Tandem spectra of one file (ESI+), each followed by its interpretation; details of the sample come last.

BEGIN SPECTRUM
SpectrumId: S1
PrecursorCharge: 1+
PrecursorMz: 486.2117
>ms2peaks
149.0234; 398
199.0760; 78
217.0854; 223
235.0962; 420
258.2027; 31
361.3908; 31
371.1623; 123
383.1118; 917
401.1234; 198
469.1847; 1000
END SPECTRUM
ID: C26H32NO8+; most likely C26H28O8 as [M+NH4]+. No structure assigned. (p = 0.79). Observed at 13.1 min.
Peak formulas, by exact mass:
469.1847 C26H29O8+ (NH3 lost)
401.1234 C21H21O8+ (C5H11N lost)
383.1118 C21H19O7+
371.1623 C25H23O3+
235.0962 C13H15O4+
217.0854 C13H13O3+
199.0760 C13H11O2+
149.0234 C8H5O3+
Ranked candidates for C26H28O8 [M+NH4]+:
CC1(C)COC(=O)c2ccc(cc2)C(=O)OCC(C)(C)COC(=O)c2ccc(cc2)C(=O)OC1, p=0.12
CC1(C)COC(=O)c2cccc(c2)C(=O)OCC(C)(C)COC(=O)c2cccc(c2)C(=O)OC1, p=0.12
CC1(C)COC(=O)c2ccccc2C(=O)OCC(C)(C)COC(=O)c2ccccc2C(=O)OC1, p=0.12
O=C1OCCCCCOC(=O)c2ccc(cc2)C(=O)OCCCCCOC(=O)c2ccc1cc2, p=0.04
something else, p=0.60

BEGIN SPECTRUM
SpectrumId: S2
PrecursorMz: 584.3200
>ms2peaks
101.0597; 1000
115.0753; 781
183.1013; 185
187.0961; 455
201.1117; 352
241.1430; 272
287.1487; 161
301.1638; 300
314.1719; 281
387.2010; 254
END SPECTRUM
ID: Tentative formulas, best first: C33H46NO8+, score 0.14. Observed at 13.1 min.

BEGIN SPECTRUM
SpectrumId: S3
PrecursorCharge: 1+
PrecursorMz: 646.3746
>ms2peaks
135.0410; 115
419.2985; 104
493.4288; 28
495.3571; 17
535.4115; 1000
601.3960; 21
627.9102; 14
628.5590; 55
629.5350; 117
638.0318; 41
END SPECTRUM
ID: Composition C39H52NO7+; not identified further. A better scan would help confirm this. Some main peaks are unassigned, so the spectrum may be mixed. Observed at 14.8 min.

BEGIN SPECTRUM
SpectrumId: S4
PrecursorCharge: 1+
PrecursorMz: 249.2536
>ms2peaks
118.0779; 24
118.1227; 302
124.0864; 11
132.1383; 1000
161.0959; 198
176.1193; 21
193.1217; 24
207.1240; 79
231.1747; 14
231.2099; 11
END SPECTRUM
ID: By mass alone: 132.1383 C7H18NO+, 118.1227 C6H16NO+. Observed at 12.8 min.

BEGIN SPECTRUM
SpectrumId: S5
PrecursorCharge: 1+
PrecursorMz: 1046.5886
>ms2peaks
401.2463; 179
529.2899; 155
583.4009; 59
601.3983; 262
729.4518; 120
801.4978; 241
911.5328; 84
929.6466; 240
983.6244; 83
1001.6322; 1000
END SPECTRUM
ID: Tentative composition C52H88NO20+. A better scan would help confirm this. Some main peaks are unassigned, so the spectrum may be mixed. Observed at 12.6 min.

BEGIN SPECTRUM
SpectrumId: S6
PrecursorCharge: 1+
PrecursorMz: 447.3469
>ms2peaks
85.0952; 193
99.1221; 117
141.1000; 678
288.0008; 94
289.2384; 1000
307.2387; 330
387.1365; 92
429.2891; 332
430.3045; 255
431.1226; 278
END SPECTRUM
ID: Tentative composition C28H47O4+. Observed at 14.6 min.

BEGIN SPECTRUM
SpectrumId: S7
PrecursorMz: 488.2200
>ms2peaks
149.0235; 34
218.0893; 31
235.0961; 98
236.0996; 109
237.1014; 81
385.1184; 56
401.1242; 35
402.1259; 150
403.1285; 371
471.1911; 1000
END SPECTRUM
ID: Tentative formulas, best first: C26H32F2N3O2S+, score 0.20. Observed at 13.4 min.

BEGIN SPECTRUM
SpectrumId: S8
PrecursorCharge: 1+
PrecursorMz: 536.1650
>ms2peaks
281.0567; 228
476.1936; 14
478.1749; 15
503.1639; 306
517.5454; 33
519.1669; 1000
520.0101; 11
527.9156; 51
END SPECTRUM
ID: Reads as siloxane background ion. A better scan would help confirm this. (p = 0.93). Observed at 14.6 min.

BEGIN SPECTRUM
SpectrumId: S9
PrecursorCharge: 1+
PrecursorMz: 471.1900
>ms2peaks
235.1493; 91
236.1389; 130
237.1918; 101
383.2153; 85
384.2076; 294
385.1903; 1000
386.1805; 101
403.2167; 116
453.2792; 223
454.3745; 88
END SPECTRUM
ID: Tentative composition C28H27N2O5+. (p = 0.68). Observed at 14.0 min.
Peak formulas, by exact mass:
385.1903 C25H25N2O2+ (C3H2O3 lost)
235.1493 C18H19+
Ranked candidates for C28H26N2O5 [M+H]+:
imiglitazar, Cc1oc(-c2ccccc2)nc1COc1ccc(CON=C(CCC(=O)O)c2ccccc2)cc1, p=0.10
something else, p=0.90

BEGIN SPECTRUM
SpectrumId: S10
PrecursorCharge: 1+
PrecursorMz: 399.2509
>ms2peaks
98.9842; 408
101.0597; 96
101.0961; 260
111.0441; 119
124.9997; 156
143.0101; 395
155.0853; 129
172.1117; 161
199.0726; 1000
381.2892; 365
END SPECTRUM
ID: [M+H]+ of C18H39O7P; probably Tri(butoxyethyl)phosphate, CCCCOCCOP(=O)(OCCOCCCC)OCCOCCCC or a near isomer. Likely class: Organic phosphoric acids and derivatives. (p = 0.83). Observed at 13.3 min.
Peak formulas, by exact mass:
199.0726 C6H16O5P+
155.0853 C12H11+
143.0101 C2H8O5P+
124.9997 C2H6O4P+
111.0441 C6H7O2+
101.0961 C6H13O+
101.0597 C5H9O2+
98.9842 H4O4P+
Ranked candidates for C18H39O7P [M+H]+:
Tri(butoxyethyl)phosphate, CCCCOCCOP(=O)(OCCOCCCC)OCCOCCCC, p=0.42
something else, p=0.58

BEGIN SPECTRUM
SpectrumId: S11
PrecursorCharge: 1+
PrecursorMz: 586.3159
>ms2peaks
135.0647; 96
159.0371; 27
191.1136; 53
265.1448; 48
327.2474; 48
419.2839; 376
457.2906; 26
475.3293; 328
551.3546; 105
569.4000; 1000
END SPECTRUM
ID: Composition C36H44NO6+; not identified further. A better scan would help confirm this. Some main peaks are unassigned, so the spectrum may be mixed. Observed at 13.2 min.

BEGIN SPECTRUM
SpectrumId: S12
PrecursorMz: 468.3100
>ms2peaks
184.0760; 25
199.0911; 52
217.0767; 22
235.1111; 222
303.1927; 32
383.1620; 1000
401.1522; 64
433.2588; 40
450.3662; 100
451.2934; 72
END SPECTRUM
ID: Composition C22H47NO7P+; not identified further. A better scan would help confirm this. Some main peaks are unassigned, so the spectrum may be mixed. Observed at 13.9 min.

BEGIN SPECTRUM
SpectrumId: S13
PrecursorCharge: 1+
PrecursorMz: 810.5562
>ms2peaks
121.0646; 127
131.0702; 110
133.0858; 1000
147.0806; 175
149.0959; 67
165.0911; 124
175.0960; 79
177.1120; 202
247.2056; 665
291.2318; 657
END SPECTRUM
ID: Tentatively CCCCCCCCCc1ccc(OCCOCCOCCOCCOCCOCCOCCOCCOCCOCCOCCOCCOCCO)cc1 or a related isomer (C41H76O14, [M+NH4]+). Likely class: Phenol ethers. (p = 0.53). Observed at 14.7 min.
Peak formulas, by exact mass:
291.2318 C19H31O2+
247.2056 C17H27O+
177.1120 C8H17O4+
175.0960 C8H15O4+
165.0911 C10H13O2+
149.0959 C10H13O+
147.0806 C10H11O+
133.0858 C6H13O3+
131.0702 C6H11O3+
121.0646 C8H9O+
Ranked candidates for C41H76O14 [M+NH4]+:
CCCCCCCCCc1ccc(OCCOCCOCCOCCOCCOCCOCCOCCOCCOCCOCCOCCOCCO)cc1, p=0.22
CCC(C)CCC(CC)c1ccc(OCCOCCOCCOCCOCCOCCOCCOCCOCCOCCOCCOCCOCCO)cc1, p=0.06
CCCCCCC(C)(C)c1ccc(OCCOCCOCCOCCOCCOCCOCCOCCOCCOCCOCCOCCOCCO)cc1, p=0.05
CCCCCC(C)(CC)c1ccc(OCCOCCOCCOCCOCCOCCOCCOCCOCCOCCOCCOCCOCCO)cc1, p=0.04
something else, p=0.63

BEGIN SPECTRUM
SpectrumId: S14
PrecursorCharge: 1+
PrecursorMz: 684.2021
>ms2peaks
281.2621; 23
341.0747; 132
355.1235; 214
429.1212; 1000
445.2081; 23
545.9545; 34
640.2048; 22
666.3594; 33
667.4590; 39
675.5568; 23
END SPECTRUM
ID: Reads as siloxane background ion. A better scan would help confirm this. (p = 0.93). Observed at 14.6 min.

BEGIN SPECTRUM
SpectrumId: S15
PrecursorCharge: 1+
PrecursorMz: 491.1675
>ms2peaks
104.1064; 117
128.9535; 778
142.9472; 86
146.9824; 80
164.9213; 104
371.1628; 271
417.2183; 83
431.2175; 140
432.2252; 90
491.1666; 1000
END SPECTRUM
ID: Tentative composition C26H28NaO8+. Another ion of the same compound would help confirm this. Observed at 13.7 min.

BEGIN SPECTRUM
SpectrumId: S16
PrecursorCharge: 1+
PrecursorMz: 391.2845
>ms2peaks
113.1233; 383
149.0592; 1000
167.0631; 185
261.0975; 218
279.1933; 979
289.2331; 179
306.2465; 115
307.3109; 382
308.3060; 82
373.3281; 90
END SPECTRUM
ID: Tentative composition C24H39O4+. Observed at 13.9 min.

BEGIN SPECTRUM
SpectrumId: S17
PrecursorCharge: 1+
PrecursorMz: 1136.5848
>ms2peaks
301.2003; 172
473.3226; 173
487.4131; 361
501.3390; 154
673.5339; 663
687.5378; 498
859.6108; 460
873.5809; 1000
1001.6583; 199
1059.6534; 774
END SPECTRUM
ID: C54H90NO24+; most likely C54H86O24 as [M+NH4]+. No structure assigned. Observed at 12.7 min.

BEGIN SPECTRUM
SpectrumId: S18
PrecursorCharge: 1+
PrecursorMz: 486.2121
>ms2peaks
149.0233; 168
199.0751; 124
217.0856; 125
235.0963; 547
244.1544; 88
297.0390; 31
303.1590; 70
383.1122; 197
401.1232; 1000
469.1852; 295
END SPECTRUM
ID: Tentative composition C26H32NO8+. (p = 0.81). Observed at 14.1 min.
Peak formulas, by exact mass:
469.1852 C26H29O8+ (NH3 lost)
401.1232 C21H21O8+ (C5H11N lost)
383.1122 C21H19O7+
303.1590 C18H23O4+
244.1544 C12H22NO4+
235.0963 C13H15O4+
217.0856 C13H13O3+
199.0751 C13H11O2+
149.0233 C8H5O3+

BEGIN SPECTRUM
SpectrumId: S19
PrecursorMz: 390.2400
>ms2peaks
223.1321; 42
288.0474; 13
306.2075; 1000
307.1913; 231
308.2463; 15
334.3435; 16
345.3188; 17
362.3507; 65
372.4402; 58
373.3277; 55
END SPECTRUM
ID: Tentative formulas, best first: C19H37NO5P+, score 0.12. Observed at 14.1 min.

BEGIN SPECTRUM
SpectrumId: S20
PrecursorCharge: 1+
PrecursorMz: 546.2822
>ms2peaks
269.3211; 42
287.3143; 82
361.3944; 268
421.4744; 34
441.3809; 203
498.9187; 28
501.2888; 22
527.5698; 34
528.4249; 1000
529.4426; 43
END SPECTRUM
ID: Tentative composition C26H45NO9P+. A better scan would help confirm this. Some main peaks are unassigned, so the spectrum may be mixed. Observed at 13.0 min.

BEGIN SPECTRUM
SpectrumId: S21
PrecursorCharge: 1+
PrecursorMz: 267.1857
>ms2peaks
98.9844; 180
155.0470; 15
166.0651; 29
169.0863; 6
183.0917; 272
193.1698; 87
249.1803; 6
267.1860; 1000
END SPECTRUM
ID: C18H23N2+; most likely C18H22N2 as [M+H]+. No structure assigned. (p = 0.90). Observed at 13.4 min.
Peak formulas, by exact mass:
267.1860 C18H23N2+ (precursor)
183.0917 C12H11N2+ (C6H12 lost)
166.0651 C12H8N+
Ranked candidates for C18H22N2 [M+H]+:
CC(C)CC(C)N=C1C=CC(=Nc2ccccc2)C=C1, p=0.30
N-(4-methylpentan-2-yl)-9H-carbazol-3-amine, CC(C)CC(C)Nc1ccc2[nH]c3ccccc3c2c1, p=0.19
CC(C)CC(C)N=C1C=CC(=N)C(c2ccccc2)=C1, p=0.07
CCC(C)C(C)N=C1C=CC(=Nc2ccccc2)C=C1, p=0.04
something else, p=0.40

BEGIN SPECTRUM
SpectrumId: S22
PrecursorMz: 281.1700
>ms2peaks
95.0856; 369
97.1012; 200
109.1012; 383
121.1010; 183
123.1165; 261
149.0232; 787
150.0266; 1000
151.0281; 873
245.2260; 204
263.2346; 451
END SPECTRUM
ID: Tentative composition C14H26NaO4+. This spectrum alone may not be enough to confirm it. Observed at 14.2 min.

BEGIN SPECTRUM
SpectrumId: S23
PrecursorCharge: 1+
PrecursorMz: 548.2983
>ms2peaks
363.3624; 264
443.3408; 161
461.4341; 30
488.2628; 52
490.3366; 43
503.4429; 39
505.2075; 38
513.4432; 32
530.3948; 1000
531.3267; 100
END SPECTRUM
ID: Composition C26H47NO9P+; not identified further. A better scan would help confirm this. Some main peaks are unassigned, so the spectrum may be mixed. Observed at 14.7 min.

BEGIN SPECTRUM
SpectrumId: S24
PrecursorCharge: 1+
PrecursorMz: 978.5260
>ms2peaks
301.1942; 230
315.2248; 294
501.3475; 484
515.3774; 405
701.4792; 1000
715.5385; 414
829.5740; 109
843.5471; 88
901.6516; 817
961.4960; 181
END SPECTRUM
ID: Tentative composition C47H80NO20+. (p = 0.69). Observed at 13.1 min.
Peak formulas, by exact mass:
961.4960 C47H77O20+ (NH3 lost)
843.5471 C45H79O14+
515.3774 C35H49NO2+•
501.3475 C30H47NO5+•
301.1942 C23H25+

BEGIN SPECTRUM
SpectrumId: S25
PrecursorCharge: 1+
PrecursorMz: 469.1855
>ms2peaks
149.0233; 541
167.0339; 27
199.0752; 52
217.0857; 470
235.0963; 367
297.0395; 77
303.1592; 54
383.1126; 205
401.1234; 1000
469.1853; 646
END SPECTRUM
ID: Tentative composition C26H29O8+. (p = 0.76). Observed at 13.2 min.
Peak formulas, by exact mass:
469.1853 C26H29O8+ (precursor)
401.1234 C21H21O8+ (C5H8 lost)
383.1126 C21H19O7+ (C5H10O lost)
303.1592 C18H23O4+
297.0395 C16H9O6+
235.0963 C13H15O4+
217.0857 C13H13O3+
199.0752 C13H11O2+
149.0233 C8H5O3+

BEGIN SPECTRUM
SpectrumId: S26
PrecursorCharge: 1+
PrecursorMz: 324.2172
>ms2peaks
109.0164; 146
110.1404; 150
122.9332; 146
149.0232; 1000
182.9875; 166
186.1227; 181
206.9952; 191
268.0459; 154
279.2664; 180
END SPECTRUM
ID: Tentative composition C18H30NO4+. Observed at 14.4 min.

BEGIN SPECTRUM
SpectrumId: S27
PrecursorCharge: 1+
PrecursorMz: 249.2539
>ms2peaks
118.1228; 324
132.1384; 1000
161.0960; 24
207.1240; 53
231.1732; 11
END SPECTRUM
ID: By mass alone: 132.1384 C7H18NO+, 118.1228 C6H16NO+. Observed at 14.8 min.

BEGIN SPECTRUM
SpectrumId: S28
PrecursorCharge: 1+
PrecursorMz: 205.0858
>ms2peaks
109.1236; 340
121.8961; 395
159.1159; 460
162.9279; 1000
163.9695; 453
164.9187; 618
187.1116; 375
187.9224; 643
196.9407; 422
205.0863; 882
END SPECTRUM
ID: Composition C12H13O3+; not identified further. A better scan would help confirm this. Observed at 13.9 min.

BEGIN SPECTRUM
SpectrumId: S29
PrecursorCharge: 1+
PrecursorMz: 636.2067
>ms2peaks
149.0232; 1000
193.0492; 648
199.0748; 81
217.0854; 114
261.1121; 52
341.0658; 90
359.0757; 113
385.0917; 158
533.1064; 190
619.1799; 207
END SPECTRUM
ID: C33H34NO12+; most likely C33H30O12 as [M+NH4]+. No structure assigned. (p = 0.87). Observed at 12.6 min.
Peak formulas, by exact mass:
619.1799 C33H31O12+ (NH3 lost)
533.1064 C28H21O11+
385.0917 C20H17O8+
359.0757 C18H15O8+
341.0658 C18H13O7+
261.1121 C15H17O4+
217.0854 C13H13O3+
199.0748 C13H11O2+
193.0492 C10H9O4+
149.0232 C8H5O3+

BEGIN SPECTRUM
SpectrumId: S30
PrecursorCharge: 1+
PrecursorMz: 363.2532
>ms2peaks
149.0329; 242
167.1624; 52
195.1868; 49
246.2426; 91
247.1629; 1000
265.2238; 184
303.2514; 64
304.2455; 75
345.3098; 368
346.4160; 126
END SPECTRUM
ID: Tentative composition C22H35O4+. Some main peaks are unassigned, so the spectrum may be mixed. Observed at 14.7 min.

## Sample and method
Species: Mus musculus; MERS coronavirus
Mass spectrometer: LTQ Orbitrap Velos
Dose: 5x10^4 pfu
Time: day 7
Treatment: icMERS-CoV MA1 infection, 5x10^4 pfu
Material: lung
Method: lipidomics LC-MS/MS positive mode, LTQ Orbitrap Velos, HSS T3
Strain: C57BL/6J-hDPP4
Project: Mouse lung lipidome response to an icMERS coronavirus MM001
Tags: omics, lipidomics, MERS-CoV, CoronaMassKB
